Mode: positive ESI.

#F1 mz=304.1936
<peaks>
81.074 = 43
146.058 = 37
159.065 = 198
160.081 = 64
176.076 = 64
177.074 = 41
185.087 = 40
186.050 = 117
187.092 = 45
188.073 = 41 = C11H10NO2+ (loss of C7H16O)
198.087 = 269
240.135 = 45
243.057 = 41
284.169 = 71
286.178 = 1000 = C18H24NO2+ (loss of H2O)
287.180 = 230
288.183 = 79
304.193 = 116 = C18H26NO3+ precursor
</peaks>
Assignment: Best ion formula, uncertain: C18H26NO3+. This scan alone may not settle the call. Estimated probability 0.81. It comes off at 241 s.

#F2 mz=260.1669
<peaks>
134.073 = 37
146.061 = 39 = C9H8NO+ (loss of C7H14O)
147.069 = 179
148.074 = 28
156.091 = 34
175.064 = 467
175.795 = 24
176.071 = 84 = C10H10NO2+ (loss of C6H12)
186.056 = 98
187.049 = 31
188.071 = 48 = C11H10NO2+ (loss of C5H12)
189.072 = 24
190.095 = 39
202.083 = 62
203.087 = 28
258.147 = 97
260.164 = 1000 = C16H22NO2+ precursor
</peaks>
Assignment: C16H22NO2+; most likely C16H21NO2 as [M+H]+. No structure assigned. Estimated probability 0.74. It comes off at 274 s.
Candidates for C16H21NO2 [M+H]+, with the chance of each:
2-heptyl-3-hydroxy-4(1H)-Quinolone, CCCCCCCc1nc2ccccc2c(O)c1O 0.24
not listed 0.76

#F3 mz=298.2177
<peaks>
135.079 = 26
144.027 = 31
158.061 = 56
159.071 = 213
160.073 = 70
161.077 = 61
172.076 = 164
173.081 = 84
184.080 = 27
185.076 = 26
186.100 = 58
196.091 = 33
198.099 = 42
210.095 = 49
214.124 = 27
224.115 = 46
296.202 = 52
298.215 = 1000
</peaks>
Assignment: C20H28NO+; most likely C20H27NO as [M+H]+. No structure assigned. It comes off at 262 s.

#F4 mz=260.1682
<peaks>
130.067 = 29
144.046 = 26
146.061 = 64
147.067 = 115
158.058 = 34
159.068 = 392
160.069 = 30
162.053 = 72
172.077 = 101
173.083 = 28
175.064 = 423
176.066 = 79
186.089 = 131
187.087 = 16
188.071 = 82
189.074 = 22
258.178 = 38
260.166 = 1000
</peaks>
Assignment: Likely calcium adduct ion: CaC15H26N+. Estimated probability 0.70. It comes off at 241 s.

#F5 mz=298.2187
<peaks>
117.057 = 16
158.090 = 17
159.068 = 410
160.074 = 66
172.076 = 295 = C11H10NO+ (loss of C9H18)
173.079 = 45
175.061 = 18
177.048 = 30
184.078 = 63 = C12H10NO+ (loss of C8H18)
186.091 = 77 = C12H12NO+ (loss of C8H16)
187.094 = 25
187.241 = 22
198.102 = 17
199.099 = 17
200.109 = 21
224.099 = 17
296.197 = 79
298.215 = 1000 = C20H28NO+ precursor
</peaks>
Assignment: [M+H]+ of C20H27NO; a weak lead is CCCCCCCCC=CCc1cc(=O)c2ccccc2[nH]1 or something close to it. Class: Quinolines and derivatives. Estimated probability 0.64. It comes off at 272 s.
Candidates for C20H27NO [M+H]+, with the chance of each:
CCCCCCCCC=CCc1cc(=O)c2ccccc2[nH]1 0.50
2-[(E)-dec-1-enyl]-1-methylquinolin-4-one, CCCCCCCCC=Cc1cc(=O)c2ccccc2n1C 0.06
2-octyl-1-prop-1-enylquinolin-4-one, CC=Cn1c(CCCCCCCC)cc(=O)c2ccccc21 0.04
not listed 0.40

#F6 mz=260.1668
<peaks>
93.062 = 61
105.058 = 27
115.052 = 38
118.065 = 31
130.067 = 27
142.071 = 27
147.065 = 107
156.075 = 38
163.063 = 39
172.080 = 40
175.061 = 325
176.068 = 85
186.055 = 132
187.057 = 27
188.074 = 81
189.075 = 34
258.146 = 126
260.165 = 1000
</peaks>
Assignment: C16H22NO2+; most likely C16H21NO2 as [M+H]+. No structure assigned. It comes off at 276 s.

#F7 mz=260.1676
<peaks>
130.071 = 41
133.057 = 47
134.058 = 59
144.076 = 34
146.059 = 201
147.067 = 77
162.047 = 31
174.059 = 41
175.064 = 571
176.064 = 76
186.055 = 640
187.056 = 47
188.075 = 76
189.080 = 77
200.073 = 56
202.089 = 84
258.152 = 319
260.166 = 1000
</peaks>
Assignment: C16H22NO2+; most likely C16H21NO2 as [M+H]+. No structure assigned. It comes off at 266 s.

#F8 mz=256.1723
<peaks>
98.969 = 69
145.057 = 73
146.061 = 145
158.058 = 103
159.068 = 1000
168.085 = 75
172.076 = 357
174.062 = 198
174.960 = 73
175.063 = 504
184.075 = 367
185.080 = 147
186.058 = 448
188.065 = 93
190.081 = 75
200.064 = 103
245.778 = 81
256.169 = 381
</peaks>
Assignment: Likely calcium adduct ion: CaC13H28O2+. Estimated probability 0.65. It comes off at 243 s.

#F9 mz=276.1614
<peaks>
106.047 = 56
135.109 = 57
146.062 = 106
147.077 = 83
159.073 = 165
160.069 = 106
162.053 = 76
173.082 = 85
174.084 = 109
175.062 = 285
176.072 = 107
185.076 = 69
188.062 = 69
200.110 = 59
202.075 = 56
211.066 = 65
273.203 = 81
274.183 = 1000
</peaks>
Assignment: Best ion formula, uncertain: C16H22NO3+. This scan alone may not settle the call. Some main peaks are unassigned, so the spectrum may be mixed. It comes off at 247 s.

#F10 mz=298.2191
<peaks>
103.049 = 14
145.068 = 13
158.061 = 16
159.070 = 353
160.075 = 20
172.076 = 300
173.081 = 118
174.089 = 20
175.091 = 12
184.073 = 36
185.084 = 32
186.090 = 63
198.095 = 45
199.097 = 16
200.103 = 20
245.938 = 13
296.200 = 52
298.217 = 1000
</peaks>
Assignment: [M+H]+ of C20H27NO; a weak lead is CCCCCCCCC=CCc1cc(=O)c2ccccc2[nH]1 or something close to it. It comes off at 274 s.

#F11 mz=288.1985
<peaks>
145.052 = 55
159.069 = 443
160.073 = 122
170.054 = 54
172.077 = 128 = C11H10NO+ (loss of C7H16O)
175.065 = 105
176.068 = 60
184.074 = 130
185.087 = 69
187.058 = 57
188.070 = 96 = C11H10NO2+ (loss of C7H16)
198.089 = 293
212.112 = 71
213.108 = 51
246.148 = 50 = C15H20NO2+ (loss of C3H6)
270.186 = 1000 = C18H24NO+ (loss of H2O)
271.191 = 141
286.181 = 268
</peaks>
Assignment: Best ion formula, uncertain: C18H26NO2+. This scan alone may not settle the call. Estimated probability 0.81. It comes off at 233 s.

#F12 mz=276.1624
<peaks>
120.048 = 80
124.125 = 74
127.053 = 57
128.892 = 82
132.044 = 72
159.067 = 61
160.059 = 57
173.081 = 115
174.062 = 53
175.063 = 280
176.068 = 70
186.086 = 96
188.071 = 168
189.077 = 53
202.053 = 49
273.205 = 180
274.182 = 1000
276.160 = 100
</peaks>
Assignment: Best ion formula, uncertain: C16H22NO3+. This scan alone may not settle the call. Some main peaks are unassigned, so the spectrum may be mixed. It comes off at 245 s.

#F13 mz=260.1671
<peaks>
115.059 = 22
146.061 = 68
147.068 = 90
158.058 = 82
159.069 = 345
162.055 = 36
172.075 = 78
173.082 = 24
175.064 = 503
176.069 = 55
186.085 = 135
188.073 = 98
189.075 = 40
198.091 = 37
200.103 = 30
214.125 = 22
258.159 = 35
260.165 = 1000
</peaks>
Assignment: Likely calcium adduct ion: CaC15H26N+. Estimated probability 0.70. It comes off at 230 s.

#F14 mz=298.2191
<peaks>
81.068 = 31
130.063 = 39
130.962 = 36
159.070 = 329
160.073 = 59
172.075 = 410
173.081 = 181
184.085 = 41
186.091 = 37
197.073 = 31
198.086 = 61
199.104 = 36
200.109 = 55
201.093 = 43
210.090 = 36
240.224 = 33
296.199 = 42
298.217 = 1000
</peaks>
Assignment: Best ion formula, uncertain: C20H28NO+. This scan alone may not settle the call. It comes off at 264 s.

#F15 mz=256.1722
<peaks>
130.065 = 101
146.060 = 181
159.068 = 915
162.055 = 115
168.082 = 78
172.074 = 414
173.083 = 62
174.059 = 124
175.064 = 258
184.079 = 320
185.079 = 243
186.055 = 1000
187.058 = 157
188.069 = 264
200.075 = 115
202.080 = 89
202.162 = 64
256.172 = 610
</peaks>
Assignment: Best ion formula, uncertain: C17H22NO+. Some main peaks are unassigned, so the spectrum may be mixed. It comes off at 247 s.

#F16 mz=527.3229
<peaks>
170.054 = 90
211.131 = 379
258.176 = 108
259.161 = 47
269.996 = 73
270.185 = 1000
271.197 = 102
272.204 = 187
286.177 = 114
325.180 = 70
341.941 = 99
357.192 = 405
358.192 = 87
381.262 = 449 = C20H38NaO5+ (loss of C6H10O4)
382.278 = 105
476.323 = 55
477.242 = 73
525.305 = 73
</peaks>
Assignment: [M+Na]+ of C26H48O9; a weak lead is Rha-C10-C10, CCCCCCCC(CC(=O)O)OC(=O)CC(CCCCCCC)OC1OC(C)C(O)C(O)C1O or something close to it. This scan alone may not settle the call. Estimated probability 0.61. It comes off at 258 s.
Candidates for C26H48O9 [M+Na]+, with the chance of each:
Rha-C10-C10, CCCCCCCC(CC(=O)O)OC(=O)CC(CCCCCCC)OC1OC(C)C(O)C(O)C1O 0.61
not listed 0.39

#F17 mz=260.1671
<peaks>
130.066 = 77 = C9H8N+ (loss of C7H14O2)
146.060 = 116 = C9H8NO+ (loss of C7H14O)
147.069 = 173
161.047 = 38
162.053 = 42 = C9H8NO2+ (loss of C7H14)
172.068 = 28
174.053 = 40
175.064 = 798
176.065 = 129
186.056 = 519
187.060 = 113
188.070 = 99 = C11H10NO2+ (loss of C5H12)
189.077 = 113
200.066 = 34
201.075 = 47
202.089 = 85
258.152 = 266
260.166 = 1000 = C16H22NO2+ precursor
</peaks>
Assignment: C16H22NO2+; most likely C16H21NO2 as [M+H]+. No structure assigned. Estimated probability 0.76. It comes off at 264 s.
Candidates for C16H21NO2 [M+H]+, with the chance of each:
2-heptyl-3-hydroxy-4(1H)-Quinolone, CCCCCCCc1nc2ccccc2c(O)c1O 0.37
not listed 0.63

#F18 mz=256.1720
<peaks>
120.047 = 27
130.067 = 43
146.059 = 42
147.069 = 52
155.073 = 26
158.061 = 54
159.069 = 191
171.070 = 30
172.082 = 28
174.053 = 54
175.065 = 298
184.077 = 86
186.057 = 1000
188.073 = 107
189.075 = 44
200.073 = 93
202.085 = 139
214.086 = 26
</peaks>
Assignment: Likely calcium adduct ion: CaC13H28O2+. Estimated probability 0.89. It comes off at 258 s.

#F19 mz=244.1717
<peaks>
130.067 = 33
147.070 = 38
158.058 = 51
159.068 = 943
160.075 = 62 = C10H10NO+ (piece *Cc1cc(=O)c2ccccc2[nH]1)
162.055 = 54
168.074 = 24
172.076 = 280 = C11H10NO+ (piece *CCc1cc(=O)c2ccccc2[nH]1)
173.086 = 55
174.089 = 30
175.063 = 74
184.075 = 111
185.083 = 95
186.081 = 43
188.073 = 27
198.088 = 34
242.156 = 117
244.170 = 1000 = C16H22NO+ precursor
</peaks>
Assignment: Likely HHQ, CCCCCCCc1cc(=O)c2ccccc2[nH]1 (C16H21NO, [M+H]+). Class: Quinolines and derivatives. This scan alone may not settle the call. Estimated probability 0.87. It comes off at 232 s.
Candidates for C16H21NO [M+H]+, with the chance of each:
HHQ, CCCCCCCc1cc(=O)c2ccccc2[nH]1 0.87
not listed 0.13

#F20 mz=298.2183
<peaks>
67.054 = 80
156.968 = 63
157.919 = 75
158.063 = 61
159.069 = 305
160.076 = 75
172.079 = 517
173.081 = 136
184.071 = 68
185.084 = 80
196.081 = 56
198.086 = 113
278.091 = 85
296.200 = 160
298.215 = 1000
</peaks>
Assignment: Best ion formula, uncertain: C20H28NO+. This scan alone may not settle the call. It comes off at 253 s.

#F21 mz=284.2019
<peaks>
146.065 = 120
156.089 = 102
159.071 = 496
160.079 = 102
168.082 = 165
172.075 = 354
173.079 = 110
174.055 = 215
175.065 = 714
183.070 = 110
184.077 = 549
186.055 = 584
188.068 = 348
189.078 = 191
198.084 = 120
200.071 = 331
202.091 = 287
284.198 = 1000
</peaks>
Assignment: Likely calcium adduct ion: CaC13H30N3O+. Estimated probability 0.91. It comes off at 275 s.

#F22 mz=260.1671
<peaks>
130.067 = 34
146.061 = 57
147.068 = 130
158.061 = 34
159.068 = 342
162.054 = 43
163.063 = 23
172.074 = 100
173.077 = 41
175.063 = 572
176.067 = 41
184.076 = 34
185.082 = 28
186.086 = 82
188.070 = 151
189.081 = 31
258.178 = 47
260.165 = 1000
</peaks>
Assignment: Likely calcium adduct ion: CaC15H26N+. Estimated probability 0.70. It comes off at 228 s.

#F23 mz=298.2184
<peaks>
125.000 = 24
159.069 = 323
160.073 = 60
161.083 = 28
172.076 = 321 = C11H10NO+ (loss of C9H18)
173.082 = 59
174.073 = 34
183.071 = 64
184.079 = 36
185.084 = 21
186.091 = 54 = C12H12NO+ (loss of C8H16)
196.073 = 30
198.090 = 71 = C13H12NO+ (loss of C7H16)
210.095 = 27
211.084 = 30
240.128 = 23
296.204 = 47
298.215 = 1000 = C20H28NO+ precursor
</peaks>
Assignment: [M+H]+ of C20H27NO; a weak lead is CCCCCCCCC=CCc1cc(=O)c2ccccc2[nH]1 or something close to it. Class: Quinolines and derivatives. Estimated probability 0.50. It comes off at 266 s.
Candidates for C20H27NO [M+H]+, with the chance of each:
CCCCCCCCC=CCc1cc(=O)c2ccccc2[nH]1 0.50
2-[(E)-dec-1-enyl]-1-methylquinolin-4-one, CCCCCCCCC=Cc1cc(=O)c2ccccc2n1C 0.06
2-octyl-1-prop-1-enylquinolin-4-one, CC=Cn1c(CCCCCCCC)cc(=O)c2ccccc21 0.04
not listed 0.40

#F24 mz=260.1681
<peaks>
130.071 = 20
146.061 = 55 = C9H8NO+ (loss of C7H14O)
147.067 = 139
159.067 = 116
172.077 = 26 = C11H10NO+ (loss of C5H12O)
173.079 = 17
174.057 = 21
175.064 = 533
176.068 = 103
186.057 = 247
187.059 = 48
188.071 = 104 = C11H10NO2+ (loss of C5H12)
189.076 = 46
190.083 = 18
200.066 = 34
201.082 = 17
258.169 = 62
260.166 = 1000 = C16H22NO2+ precursor
</peaks>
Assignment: Tentatively 2-heptyl-3-hydroxy-4(1H)-Quinolone, CCCCCCCc1nc2ccccc2c(O)c1O (C16H21NO2, [M+H]+). Estimated probability 0.52. It comes off at 257 s.
Candidates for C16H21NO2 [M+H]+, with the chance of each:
2-heptyl-3-hydroxy-4(1H)-Quinolone, CCCCCCCc1nc2ccccc2c(O)c1O 0.52
not listed 0.48

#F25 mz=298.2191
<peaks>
130.059 = 9
154.069 = 9
159.068 = 400
160.076 = 43 = C10H10NO+ (loss of C10H18)
172.076 = 291 = C11H10NO+ (loss of C9H18)
173.081 = 104
174.085 = 19
183.069 = 19
184.073 = 47
185.085 = 20
186.089 = 36 = C12H12NO+ (loss of C8H16)
198.093 = 30 = C13H12NO+ (loss of C7H16)
200.106 = 12
210.093 = 18
212.102 = 19
214.124 = 10
296.201 = 85
298.218 = 1000 = C20H28NO+ precursor
</peaks>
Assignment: [M+H]+ of C20H27NO; a weak lead is CCCCCCCCC=CCc1cc(=O)c2ccccc2[nH]1 or something close to it. Class: Quinolines and derivatives. Estimated probability 0.52. It comes off at 276 s.
Candidates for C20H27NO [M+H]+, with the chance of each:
CCCCCCCCC=CCc1cc(=O)c2ccccc2[nH]1 0.52
2-[(E)-dec-1-enyl]-1-methylquinolin-4-one, CCCCCCCCC=Cc1cc(=O)c2ccccc2n1C 0.06
2-octyl-1-prop-1-enylquinolin-4-one, CC=Cn1c(CCCCCCCC)cc(=O)c2ccccc21 0.04
not listed 0.38

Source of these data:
Sample origin: Pseudomonas aeruginosa
Mass spectrometer: microTOF LC
Study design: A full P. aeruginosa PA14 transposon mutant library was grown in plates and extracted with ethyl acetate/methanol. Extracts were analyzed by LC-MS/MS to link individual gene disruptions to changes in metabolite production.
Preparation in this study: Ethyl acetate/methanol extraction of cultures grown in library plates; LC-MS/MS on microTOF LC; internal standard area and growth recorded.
Strain: PA14
Extract: ethyl acetate/methanol
Genotype: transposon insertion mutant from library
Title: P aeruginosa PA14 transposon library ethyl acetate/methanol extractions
Keywords: proteomics
